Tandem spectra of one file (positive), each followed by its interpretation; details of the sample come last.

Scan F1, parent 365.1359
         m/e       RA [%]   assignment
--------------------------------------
     57.0707            3      C4H9+
     71.0863            6     C5H11+
     73.0291            3    C3H5O2+
     85.1018            5     C6H13+
     88.0763            9
     89.0603           29
     97.1017            2     C7H13+
    107.0707            3   C4H11O3+
    133.0860           10
    151.0965           34   C6H15O4+
    152.0998            1
    243.0992            3 C13H16NaO3+
    347.3155            2
    365.1358          100 C20H22NaO5+ (precursor)
-> Ion formula probably C20H22NaO5+. It comes off at 3502 s.

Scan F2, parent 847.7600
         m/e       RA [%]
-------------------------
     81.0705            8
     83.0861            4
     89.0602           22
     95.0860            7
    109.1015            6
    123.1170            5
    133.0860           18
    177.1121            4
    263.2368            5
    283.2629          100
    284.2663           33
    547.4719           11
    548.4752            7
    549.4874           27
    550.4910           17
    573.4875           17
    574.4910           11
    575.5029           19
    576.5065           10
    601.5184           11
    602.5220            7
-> Fragments with one fitting formula: 109.1015 C8H13+, 95.0860 C7H11+, 89.0602 C4H9O2+, 81.0705 C6H9+. No formula scored well. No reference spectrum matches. It comes off at 3503 s.

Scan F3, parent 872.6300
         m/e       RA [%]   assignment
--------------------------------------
     67.0550            7      C5H7+
     69.0706            7      C5H9+
     81.0705           16      C6H9+
     83.0861            9     C6H11+
     87.0447            5    C4H7O2+
     89.0602           31    C4H9O2+
     95.0860           16     C7H11+
     97.1016            7     C7H13+
    107.0858            4     C8H11+
    109.1015           12     C8H13+
    111.1172            5     C8H15+
    121.1014            8     C9H13+
    123.1170           10     C9H15+
    133.0860           25   C6H13O3+
    135.1169            7    C10H15+
    137.1324            5    C10H17+
    149.1325            5    C11H17+
    159.0652           11   C7H11O4+
    177.1121            6   C8H17O4+
    237.2211            5   C16H29O+
    245.2264            5    C18H29+
    263.2368           10   C18H31O+
    265.2525            7   C18H33O+
    283.2630           69  C18H35O2+
    309.2786           83  C20H37O2+
    573.4875           40
    575.5031          100
    599.5031           26
    601.5187           44
-> C44H90NO15+; most likely C44H86O15 as [M+NH4]+. No structure assigned. A better scan would help confirm this. It comes off at 3510 s.
Structure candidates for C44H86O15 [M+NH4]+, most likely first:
- CCCCCCCCC=CCCCCCCCC(=O)OCCOCCOCCOCCOCCOCCOCCOCCOCCOCCOCCOCCOCCO (in silico): 0.16
- not listed: 0.84

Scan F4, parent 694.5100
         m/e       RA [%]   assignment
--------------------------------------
     89.0603           16    C4H9O2+
    133.0860           15   C6H13O3+
    177.1122            5   C8H17O4+
    245.2264            9    C18H29+
    307.2630          100  C20H35O2+
    308.2666            5
-> C36H72NO11+; most likely C36H68O11 as [M+NH4]+. No structure assigned. Likely class: Fatty Acyls. It comes off at 3511 s.
Structure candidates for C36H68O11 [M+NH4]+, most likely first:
- CCCCCC=CCC=CCCCCCCCC(=O)OCCOCCOCCOCCOCCOCCOCCOCCOCCO (in silico): 0.20
- not listed: 0.80

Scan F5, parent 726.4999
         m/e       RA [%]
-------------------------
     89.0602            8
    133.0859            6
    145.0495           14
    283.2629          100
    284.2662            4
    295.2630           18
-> Candidate ion formulas, none certain: C36H72NO13+, score 0.61. Top candidate: [M+NH4]+ of C36H68O13. Under C36H72NO13+: fragments: 295.2630 C19H35O2+, 283.2629 C18H35O2+, 145.0495 C6H9O4+, 133.0859 C6H13O3+, 89.0602 C4H9O2+. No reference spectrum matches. It comes off at 3511 s.

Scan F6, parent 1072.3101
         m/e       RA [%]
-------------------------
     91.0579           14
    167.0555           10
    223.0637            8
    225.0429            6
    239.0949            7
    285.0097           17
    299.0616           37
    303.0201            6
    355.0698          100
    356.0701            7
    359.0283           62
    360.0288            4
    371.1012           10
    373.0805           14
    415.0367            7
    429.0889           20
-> Reads as siloxane background ion. It comes off at 3513 s.

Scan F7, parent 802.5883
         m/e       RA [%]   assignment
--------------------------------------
     89.0603           16    C4H9O2+
    133.0861           14   C6H13O3+
    184.0735            4
    283.2631          100  C18H35O2+
    284.2665            5
-> [M+NH4]+ of C40H80O14; probably CCCCCCCCCCCCCCCC(=O)OCCOCCOCCOCCOCCOCCOCCOCCOCCOCCOCCOCCO or a near isomer. Likely class: Fatty Acyls. It comes off at 3518 s.
Structure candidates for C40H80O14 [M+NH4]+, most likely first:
- CCCCCCCCCCCCCCCC(=O)OCCOCCOCCOCCOCCOCCOCCOCCOCCOCCOCCOCCO: 0.72
- not listed: 0.28

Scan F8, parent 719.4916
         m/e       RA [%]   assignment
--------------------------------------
     57.0707            2      C4H9+
     59.0499            4     C3H7O+
     69.0706            3      C5H9+
     81.0705            3      C6H9+
     83.0861            5     C6H11+
     85.1018            3     C6H13+
     87.0446            2    C4H7O2+
     89.0603            6    C4H9O2+
     95.0860            6     C7H11+
     97.1017            3     C7H13+
    109.1015            4     C8H13+
    111.1173            3     C8H15+
    121.1013            3     C9H13+
    133.0860            5   C6H13O3+
    184.0732            2
    239.2368            5   C16H31O+
    265.2525            5   C18H33O+
    283.2626            3
    284.2666            4
    285.2697            4
    308.2944            2
    331.2633            4
    577.5184           57
    578.5222           36
    603.5358            3
    604.5383            3
    719.4912          100 C36H72NaO12+ (precursor)
-> [M+Na]+ of C36H72O12; a weak lead is CCCCCCCCCCCCCCCC(=O)OCCOCCOCCOCCOCCOCCOCCOCCOCCOCCO or something close to it. Likely class: Fatty Acyls. This ion alone may not settle the call. It comes off at 3519 s.

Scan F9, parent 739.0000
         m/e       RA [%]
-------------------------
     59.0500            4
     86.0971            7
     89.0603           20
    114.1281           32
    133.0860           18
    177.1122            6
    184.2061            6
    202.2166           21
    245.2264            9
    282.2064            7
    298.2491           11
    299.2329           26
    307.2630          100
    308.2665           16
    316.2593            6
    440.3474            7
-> Fragments with one fitting formula: 114.1281 C7H16N+, 89.0603 C4H9O2+, 86.0971 C5H12N+. No formula scored well. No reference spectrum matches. It comes off at 3521 s.

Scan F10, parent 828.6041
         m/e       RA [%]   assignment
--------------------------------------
     87.0446            4    C4H7O2+
     89.0603           26    C4H9O2+
    133.0860           22   C6H13O3+
    159.0652            4   C7H11O4+
    177.1122            6   C8H17O4+
    283.2631           28  C18H35O2+
    309.2786          100  C20H37O2+
    310.2821            5
-> [M+NH4]+ of C42H82O14; a weak lead is CCCCCCCCC=CCCCCCCCC(=O)OCCOCCOCCOCCOCCOCCOCCOCCOCCOCCOCCOCCO or something close to it. It comes off at 3524 s.
Structure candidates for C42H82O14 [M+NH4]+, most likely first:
- CCCCCCCCC=CCCCCCCCC(=O)OCCOCCOCCOCCOCCOCCOCCOCCOCCOCCOCCOCCO: 0.66
- not listed: 0.34

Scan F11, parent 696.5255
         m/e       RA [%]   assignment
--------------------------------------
     89.0603           20    C4H9O2+
    133.0860           17   C6H13O3+
    177.1122            4   C8H17O4+
    283.2630           31  C18H35O2+
    309.2786          100  C20H37O2+
    310.2819            6
-> [M+NH4]+ of C36H70O11; a weak lead is CCCCCCCCC=CCCCCCCCC(=O)OCCOCCOCCOCCOCCOCCOCCOCCOCCO or something close to it. Likely class: Fatty Acyls. It comes off at 3527 s.
Structure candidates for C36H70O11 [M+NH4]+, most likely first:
- CCCCCCCCC=CCCCCCCCC(=O)OCCOCCOCCOCCOCCOCCOCCOCCOCCO: 0.62
- not listed: 0.38

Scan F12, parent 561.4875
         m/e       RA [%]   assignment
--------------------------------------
     57.0708            7      C4H9+
     59.0500            4     C3H7O+
     67.0550           10      C5H7+
     69.0706            7      C5H9+
     71.0863            9     C5H11+
     81.0705           21      C6H9+
     83.0862           10     C6H11+
     85.1018           10     C6H13+
     89.0603            7
     95.0860           26     C7H11+
     97.1017            6     C7H13+
    107.0860            4     C8H11+
    109.1015           20     C8H13+
    111.1173            4     C8H15+
    121.1015            6     C9H13+
    123.1171           13     C9H15+
    133.0860            7
    135.1169            4    C10H15+
    137.1326            7    C10H17+
    149.1325            5    C11H17+
    163.1481            4    C12H19+
    225.2214            9   C15H29O+
    245.2265           14    C18H29+
    263.2369           16   C18H31O+
    283.2633            4  C18H35O2+
    299.2579            8  C18H35O3+
    307.2631          100  C20H35O2+
    561.4876           59 C36H65O4+ (precursor)
-> Ion formula probably C36H65O4+. It comes off at 3528 s.

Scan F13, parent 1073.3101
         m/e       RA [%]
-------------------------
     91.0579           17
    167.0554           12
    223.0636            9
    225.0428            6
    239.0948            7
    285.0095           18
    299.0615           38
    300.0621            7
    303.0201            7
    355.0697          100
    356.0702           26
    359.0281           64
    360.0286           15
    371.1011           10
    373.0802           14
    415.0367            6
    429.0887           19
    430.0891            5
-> Reads as siloxane background ion. It comes off at 3529 s.

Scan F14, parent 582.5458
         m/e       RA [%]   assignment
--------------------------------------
    252.2686           26   C17H34N+
    264.2686          100   C18H34N+
    265.2719            4
    282.2791           14  C18H36NO+
    283.2631           40  C18H35O2+
    534.5247            5 C35H68NO2+ (loss of CH4O2)
    546.5247            7 C36H68NO2+ (loss of 2 H2O)
-> Probably Cer 36:1;O3, C36H71NO4, as [M+H]+. It comes off at 3533 s.

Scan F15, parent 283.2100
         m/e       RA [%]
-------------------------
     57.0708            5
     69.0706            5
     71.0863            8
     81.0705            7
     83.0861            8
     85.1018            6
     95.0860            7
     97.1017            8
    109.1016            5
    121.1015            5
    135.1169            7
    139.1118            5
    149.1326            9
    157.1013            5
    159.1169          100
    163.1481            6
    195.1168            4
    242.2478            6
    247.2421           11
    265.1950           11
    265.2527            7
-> Fragments with one fitting formula: 163.1481 C12H19+, 149.1326 C11H17+, 135.1169 C10H15+, 109.1016 C8H13+, 97.1017 C7H13+, 95.0860 C7H11+, 85.1018 C6H13+, 83.0861 C6H11+, 81.0705 C6H9+, 71.0863 C5H11+, 69.0706 C5H9+. No formula scored well. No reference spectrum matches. It comes off at 3534 s.

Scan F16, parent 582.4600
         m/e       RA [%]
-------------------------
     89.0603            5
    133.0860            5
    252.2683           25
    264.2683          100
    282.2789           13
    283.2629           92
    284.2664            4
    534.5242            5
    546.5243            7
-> Fragments with one fitting formula: 89.0603 C4H9O2+. Candidate ion formulas, none certain: C30H64NO9+, score 0.09. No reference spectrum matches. It comes off at 3536 s.

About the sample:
Species: Aspergillus nidulans
Mass spectrometer: Q Exactive
Preparation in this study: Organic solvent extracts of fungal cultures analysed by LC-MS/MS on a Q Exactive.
Strain: FGSC A4
Genotype: rpdA knockdown
Extract: organic solvent extract
Title: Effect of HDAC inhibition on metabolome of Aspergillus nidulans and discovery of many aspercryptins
